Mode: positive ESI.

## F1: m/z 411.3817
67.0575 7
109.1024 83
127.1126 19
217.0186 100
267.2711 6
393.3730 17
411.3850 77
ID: Ion formula probably C26H51O3+. Confidence 0.58. Retention 4.5 min.
Peak assignments: 411.3850: C26H51O3+ precursor; 393.3730: C26H49O2+ (loss of H2O); 127.1126: C8H15O+; 109.1024: C8H13+

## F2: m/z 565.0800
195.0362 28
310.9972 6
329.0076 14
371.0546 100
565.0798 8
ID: Ranked ion formulas (unconfirmed): C27H22N2O8PS+, score 0.09. Retention 5.0 min.

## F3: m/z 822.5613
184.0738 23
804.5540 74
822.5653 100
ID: Probably PC 38:6;O, C46H80NO9P, as [M+H]+. Confidence 0.82. Retention 4.6 min.
Peak assignments: 822.5653: C46H81NO9P+ precursor; 804.5540: C46H79NO8P+ (loss of H2O); 184.0738: C5H15NO4P+

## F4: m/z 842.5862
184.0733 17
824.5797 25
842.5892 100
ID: Tentatively the lipid PC O-38:5;O3 (C46H84NO10P, [M+H]+). Confidence 0.59. Retention 4.4 min.
Peak assignments: 842.5892: C46H85NO10P+ precursor; 824.5797: C46H83NO9P+ (loss of H2O); 184.0733: C5H15NO4P+

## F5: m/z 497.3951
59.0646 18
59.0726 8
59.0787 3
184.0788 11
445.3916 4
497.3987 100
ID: Ion formula probably C28H53N2O5+. This scan alone may not settle the call. Retention 4.0 min.

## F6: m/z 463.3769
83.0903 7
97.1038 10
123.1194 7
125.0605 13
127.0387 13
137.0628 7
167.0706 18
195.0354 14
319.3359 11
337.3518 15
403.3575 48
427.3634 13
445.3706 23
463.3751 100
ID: Ion formula C27H52NaO4+; adduct and structure open. This ion alone may not settle the call. Retention 4.9 min.

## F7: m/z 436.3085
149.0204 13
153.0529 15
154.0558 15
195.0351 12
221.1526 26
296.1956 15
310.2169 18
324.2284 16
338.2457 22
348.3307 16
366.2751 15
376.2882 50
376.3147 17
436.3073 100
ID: Precursor loses C2H4O2 to 376.2882. Retention 4.5 min.

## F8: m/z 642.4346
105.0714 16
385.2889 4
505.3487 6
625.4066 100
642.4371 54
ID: Ion formula probably C38H60NO7+. Confidence 0.51. Retention 5.0 min.
Peak assignments: 642.4371: C38H60NO7+ precursor; 625.4066: C38H57O7+ (loss of NH3)
Candidates for C38H56O7 [M+NH4]+, with the chance of each: CCCCCCCCCCCCCCCC(=O)OCC(O)C1OC(c2ccc(C)cc2)OC2COC(c3ccc(C)cc3)OC21 (in silico): 10%; not listed: 90%

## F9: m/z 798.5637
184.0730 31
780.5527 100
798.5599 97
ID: C44H81NO9P+; most likely C44H80NO9P as [M+H]+. No structure assigned. Confidence 0.73. Retention 4.7 min.
Peak assignments: 798.5599: C44H81NO9P+ precursor; 780.5527: C44H79NO8P+ (loss of H2O); 184.0730: C5H15NO4P+

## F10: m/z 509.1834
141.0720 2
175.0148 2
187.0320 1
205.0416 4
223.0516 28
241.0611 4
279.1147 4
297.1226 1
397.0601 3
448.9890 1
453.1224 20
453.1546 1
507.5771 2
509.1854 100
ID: Reads as metal adduct ion. Confidence 0.66. Retention 4.7 min.

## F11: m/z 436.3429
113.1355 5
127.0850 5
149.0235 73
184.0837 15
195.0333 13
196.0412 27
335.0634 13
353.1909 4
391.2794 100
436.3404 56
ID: Ion formula C26H46NO4+; adduct and structure open. This scan alone may not settle the call. Retention 4.1 min.

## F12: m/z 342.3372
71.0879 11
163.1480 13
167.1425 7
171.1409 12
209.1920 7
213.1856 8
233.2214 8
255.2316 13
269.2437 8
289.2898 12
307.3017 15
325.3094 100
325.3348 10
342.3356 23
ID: Ion formula probably C21H44NO2+. Confidence 0.84. Retention 4.0 min.
Peak assignments: 342.3356: C21H44NO2+ precursor; 325.3094: C21H41O2+ (loss of NH3); 307.3017: C21H39O+ (loss of H2O + NH3); 289.2898: C21H37+ (loss of 2 H2O + NH3); 255.2316: C16H31O2+ (loss of C5H13N); 213.1856: C13H25O2+ (loss of C8H19N); 167.1425: C11H19O+ (loss of C10H25NO); 163.1480: C12H19+ (loss of C9H25NO2)

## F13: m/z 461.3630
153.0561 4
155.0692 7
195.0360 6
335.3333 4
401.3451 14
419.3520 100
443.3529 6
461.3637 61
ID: Ion formula C29H49O4+; adduct and structure open. This scan alone may not settle the call. Confidence 0.95. Retention 4.2 min.
Peak assignments: 461.3637: C29H49O4+ precursor; 443.3529: C29H47O3+ (loss of H2O); 419.3520: C27H47O3+ (loss of C2H2O); 401.3451: C27H45O2+ (loss of C2H4O2); 335.3333: C23H43O+ (loss of C6H6O3); 153.0561: C8H9O3+

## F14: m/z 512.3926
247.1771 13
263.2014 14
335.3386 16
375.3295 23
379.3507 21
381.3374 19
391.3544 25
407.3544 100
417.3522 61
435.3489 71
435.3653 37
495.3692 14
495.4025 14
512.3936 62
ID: C29H54NO6+; most likely C29H50O6 as [M+NH4]+. No structure assigned. This scan alone may not settle the call. Confidence 0.88. Retention 4.9 min.
Peak assignments: 512.3936: C29H54NO6+ precursor; 495.3692: C29H51O6+ (loss of NH3); 435.3489: C27H47O4+ (loss of C2H7NO2); 407.3544: C26H47O3+ (loss of C3H7NO3); 381.3374: C24H45O3+ (loss of C5H9NO3); 263.2014: C17H27O2+

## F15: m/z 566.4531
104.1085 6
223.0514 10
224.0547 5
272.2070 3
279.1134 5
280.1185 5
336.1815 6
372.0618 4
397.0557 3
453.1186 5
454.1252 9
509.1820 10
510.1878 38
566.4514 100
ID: Ion formula probably C30H65NO6P+. Retention 4.7 min.

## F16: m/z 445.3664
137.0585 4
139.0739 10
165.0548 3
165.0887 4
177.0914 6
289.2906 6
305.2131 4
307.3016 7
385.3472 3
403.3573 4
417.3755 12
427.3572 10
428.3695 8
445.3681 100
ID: Ion formula probably C29H49O3+. Confidence 0.75. Retention 4.9 min.
Peak assignments: 445.3681: C29H49O3+ precursor; 427.3572: C29H47O2+ (loss of H2O); 417.3755: C28H49O2+ (loss of CO); 403.3573: C27H47O2+ (loss of C2H2O); 385.3472: C27H45O+ (loss of C2H4O2); 307.3016: C21H39O+ (loss of C8H10O2); 305.2131: C19H29O3+ (loss of C10H20); 289.2906: C21H37+ (loss of C8H12O3); 177.0914: C11H13O2+; 165.0548: C9H9O3+
Candidates for C29H48O3 [M+H]+, with the chance of each: Cc1c(C)c2c(c(C)c1O)CC(=O)C(C)(CCCC(C)CCCC(C)CCCC(C)C)O2: 7%; Cc1c(C)c2c(c(C=O)c1O)CCC(C)(CCCC(C)CCCC(C)CCCC(C)C)O2: 6%; Cc1c(C)c2c(c(C)c1O)C(=O)CC(C)(CCCC(C)CCCC(C)CCCC(C)C)O2: 4%; not listed: 83%

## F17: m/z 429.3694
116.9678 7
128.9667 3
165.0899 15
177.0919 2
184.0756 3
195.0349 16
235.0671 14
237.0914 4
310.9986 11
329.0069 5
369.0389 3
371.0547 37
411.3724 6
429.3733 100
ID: Ion formula probably C29H49O2+. This scan alone may not settle the call. Retention 4.4 min.

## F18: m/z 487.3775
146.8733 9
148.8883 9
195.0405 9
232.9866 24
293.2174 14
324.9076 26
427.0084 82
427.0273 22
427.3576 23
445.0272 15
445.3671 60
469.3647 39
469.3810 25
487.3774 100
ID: Ion formula probably C31H51O4+. This scan alone may not settle the call. Retention 4.6 min.

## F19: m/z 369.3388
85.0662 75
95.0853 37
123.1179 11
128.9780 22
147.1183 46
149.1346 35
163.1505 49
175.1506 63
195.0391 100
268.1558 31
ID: By mass alone: 147.1183 C11H15+, 123.1179 C9H15+, 95.0853 C7H11+, 85.0662 C5H9O+. Retention 4.0 min.

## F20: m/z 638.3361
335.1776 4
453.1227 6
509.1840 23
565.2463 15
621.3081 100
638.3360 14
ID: Ion formula probably C33H54NO7P2+. Confidence 0.59. Retention 4.9 min.
Peak assignments: 638.3360: C33H54NO7P2+ precursor; 621.3081: C33H51O7P2+ (loss of NH3); 565.2463: C29H43O7P2+ (loss of C4H11N); 509.1840: C25H35O7P2+ (loss of C8H19N); 453.1227: C21H27O7P2+ (loss of C12H27N)
Candidates for C33H50O7P2 [M+NH4]+, with the chance of each: CC(C)(C)c1ccc(OP2OCC3(CO2)COP(=O)(Oc2ccc(C(C)(C)C)cc2C(C)(C)C)OC3)c(C(C)(C)C)c1: 39%; not listed: 61%

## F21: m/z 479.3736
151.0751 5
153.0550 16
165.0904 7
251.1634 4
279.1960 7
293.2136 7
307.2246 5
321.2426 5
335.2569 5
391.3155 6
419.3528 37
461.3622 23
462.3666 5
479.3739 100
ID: C29H51O5+; most likely C29H50O5 as [M+H]+. No structure assigned. Confidence 0.83. Retention 4.2 min.
Peak assignments: 479.3739: C29H51O5+ precursor; 461.3622: C29H49O4+ (loss of H2O); 419.3528: C27H47O3+ (loss of C2H4O2); 335.2569: C21H35O3+ (loss of C8H16O2); 321.2426: C20H33O3+ (loss of C9H18O2); 293.2136: C18H29O3+ (loss of C11H22O2); 279.1960: C17H27O3+; 251.1634: C15H23O3+; 165.0904: C10H13O2+; 153.0550: C8H9O3+; 151.0751: C9H11O2+

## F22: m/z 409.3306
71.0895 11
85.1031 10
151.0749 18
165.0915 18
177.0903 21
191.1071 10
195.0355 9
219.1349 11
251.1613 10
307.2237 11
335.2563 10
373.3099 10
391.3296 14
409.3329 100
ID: Ion formula probably C25H45O4+. This scan alone may not settle the call. Confidence 0.78. Retention 4.9 min.
Peak assignments: 409.3329: C25H45O4+ precursor; 373.3099: C25H41O2+ (loss of 2 H2O); 335.2563: C21H35O3+ (loss of C4H10O); 191.1071: C12H15O2+; 177.0903: C11H13O2+; 165.0915: C10H13O2+; 151.0749: C9H11O2+

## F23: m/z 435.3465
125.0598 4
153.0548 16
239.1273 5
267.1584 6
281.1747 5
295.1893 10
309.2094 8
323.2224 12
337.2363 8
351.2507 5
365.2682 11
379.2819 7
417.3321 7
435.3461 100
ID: Ion formula probably C27H47O4+. This scan alone may not settle the call. Confidence 0.76. Retention 4.5 min.
Peak assignments: 435.3461: C27H47O4+ precursor; 365.2682: C22H37O4+ (loss of C5H10); 337.2363: C20H33O4+ (loss of C7H14); 323.2224: C19H31O4+ (loss of C8H16); 295.1893: C17H27O4+ (loss of C10H20); 281.1747: C16H25O4+ (loss of C11H22); 267.1584: C15H23O4+ (loss of C12H24); 239.1273: C13H19O4+ (loss of C14H28); 153.0548: C8H9O3+; 125.0598: C7H9O2+

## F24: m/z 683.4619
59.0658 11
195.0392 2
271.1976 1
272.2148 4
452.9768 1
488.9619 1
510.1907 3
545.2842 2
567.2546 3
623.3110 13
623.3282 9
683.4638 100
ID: Ion formula probably C36H69NaO8P+. This ion alone may not settle the call. Retention 5.0 min.

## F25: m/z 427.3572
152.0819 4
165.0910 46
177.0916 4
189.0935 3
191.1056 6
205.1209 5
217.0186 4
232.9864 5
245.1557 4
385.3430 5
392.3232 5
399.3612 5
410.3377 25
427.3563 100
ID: Ion formula probably C29H47O2+. This scan alone may not settle the call. Retention 4.9 min.

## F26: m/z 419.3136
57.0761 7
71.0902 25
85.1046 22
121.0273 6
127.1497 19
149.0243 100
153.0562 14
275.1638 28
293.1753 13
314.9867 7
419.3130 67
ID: C26H43O4+; most likely C26H42O4 as [M+H]+. No structure assigned. This scan alone may not settle the call. Confidence 0.79. Retention 4.9 min.
Peak assignments: 419.3130: C26H43O4+ precursor; 293.1753: C17H25O4+ (loss of C9H18); 275.1638: C17H23O3+ (loss of C9H20O); 149.0243: C8H5O3+
Candidates for C26H42O4 [M+H]+, with the chance of each: Diisononyl phthalate, CC(C)CCCCCCOC(=O)c1ccccc1C(=O)OCCCCCCC(C)C: 11%; bis(3,4,4-trimethylhexyl) benzene-1,2-dicarboxylate, CCC(C)(C)C(C)CCOC(=O)c1ccccc1C(=O)OCCC(C)C(C)(C)CC: 6%; Dinonyl phthalate, CCCCCCCCCOC(=O)c1ccccc1C(=O)OCCCCCCCCC: 6%; bis(4,6-dimethylheptyl) benzene-1,2-dicarboxylate, CC(C)CC(C)CCCOC(=O)c1ccccc1C(=O)OCCCC(C)CC(C)C: 6%; Octyl decyl phthalate, CCCCCCCCCCOC(=O)c1ccccc1C(=O)OCCCCCCCC: 6%; not listed: 65%

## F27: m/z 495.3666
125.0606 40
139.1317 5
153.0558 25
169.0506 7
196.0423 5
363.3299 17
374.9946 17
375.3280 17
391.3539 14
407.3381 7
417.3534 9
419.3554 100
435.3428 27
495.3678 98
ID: Ion formula probably C29H51O6+. This scan alone may not settle the call. Confidence 0.67. Retention 5.0 min.
Peak assignments: 495.3678: C29H51O6+ precursor; 419.3554: C27H47O3+ (loss of C2H4O3); 407.3381: C22H47O6+ (loss of C7H4); 375.3280: C25H43O2+ (loss of C4H8O4); 169.0506: C8H9O4+; 153.0558: C8H9O3+; 125.0606: C7H9O2+

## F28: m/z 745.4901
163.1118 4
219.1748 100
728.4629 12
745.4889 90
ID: [M+NH4]+ of C44H61N3O6; best candidate, uncertain: CC(C)(C)c1cc(Cn2c(=O)n(Cc3cc(C(C)(C)C)c(O)c(C(C)(C)C)c3)c(=O)n(Cc3cc(C(C)(C)C)c(O)c(C(C)(C)C)c3)c2=O)ccc1O. Class: Benzene and substituted derivatives. Confidence 0.67. Retention 4.3 min.
Peak assignments: 745.4889: C44H65N4O6+ precursor; 728.4629: C44H62N3O6+ (loss of NH3); 219.1748: C15H23O+; 163.1118: C11H15O+
Candidates for C44H61N3O6 [M+NH4]+, with the chance of each: CC(C)(C)c1cc(Cn2c(=O)n(Cc3cc(C(C)(C)C)c(O)c(C(C)(C)C)c3)c(=O)n(Cc3cc(C(C)(C)C)c(O)c(C(C)(C)C)c3)c2=O)ccc1O: 67%; not listed: 33%

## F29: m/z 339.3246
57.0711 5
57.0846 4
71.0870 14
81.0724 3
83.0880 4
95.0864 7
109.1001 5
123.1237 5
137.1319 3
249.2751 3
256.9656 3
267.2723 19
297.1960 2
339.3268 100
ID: Ion formula C22H43O2+; adduct and structure open. Retention 4.9 min.

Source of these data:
Study organism: Homo sapiens/Rattus norvegicus
Method: QTOF positive mode
Study: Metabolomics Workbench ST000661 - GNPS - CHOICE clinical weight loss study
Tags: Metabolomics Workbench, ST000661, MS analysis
